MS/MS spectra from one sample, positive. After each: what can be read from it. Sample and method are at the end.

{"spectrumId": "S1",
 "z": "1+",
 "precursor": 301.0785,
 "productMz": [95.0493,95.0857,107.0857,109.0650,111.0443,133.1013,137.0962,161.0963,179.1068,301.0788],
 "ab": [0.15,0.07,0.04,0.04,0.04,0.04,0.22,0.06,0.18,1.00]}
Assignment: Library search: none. Formula: undetermined. Fragments with one fitting formula: 137.0962 C9H13O+, 111.0443 C6H7O2+, 109.0650 C7H9O+, 107.0857 C8H11+, 95.0857 C7H11+, 95.0493 C6H7O+. It comes off at 224 s.

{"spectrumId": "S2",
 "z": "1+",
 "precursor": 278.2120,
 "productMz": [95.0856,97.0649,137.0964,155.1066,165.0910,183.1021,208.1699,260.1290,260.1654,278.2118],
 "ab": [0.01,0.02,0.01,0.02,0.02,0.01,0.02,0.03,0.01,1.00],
 "ion": ["C7H11+","C6H9O+","C9H13O+","C9H15O2+","C10H13O2+","","C13H22NO+","","","C17H28NO2+ precursor"]}
Assignment: Ion formula probably C17H28NO2+. Estimated probability 0.63. It comes off at 224 s.

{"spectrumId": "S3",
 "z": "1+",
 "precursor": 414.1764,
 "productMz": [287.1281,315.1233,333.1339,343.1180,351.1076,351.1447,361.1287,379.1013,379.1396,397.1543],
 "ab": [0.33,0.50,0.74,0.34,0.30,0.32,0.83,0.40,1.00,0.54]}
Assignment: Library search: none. Candidate ion formulas, none certain: C19H28NO9+ (score 0.61, explains 73%). The first would be C19H24O9 as [M+NH4]+. Assuming C19H28NO9+: main product ions: 379.1396 C19H23O8+, 361.1287 C19H21O7+, 351.1447 C18H23O7+, 351.1076 C17H19O8+, 343.1180 C19H19O6+, 333.1339 C18H21O6+, 315.1233 C18H19O5+, 287.1281 C17H19O4+. Mass differences fit H2O + NH3 to 379.1396. It comes off at 226 s.

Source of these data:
Source given for the study: environmental samples
Mass spectrometer: Q Exactive
Preparation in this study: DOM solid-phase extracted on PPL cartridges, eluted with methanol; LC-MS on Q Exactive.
This injection: setting: water depth 900 m; extract: PPL solid-phase extraction, methanol; material: seawater dissolved organic matter (PPL extract)
Project: DOM - Patagonia Fjord
Tags: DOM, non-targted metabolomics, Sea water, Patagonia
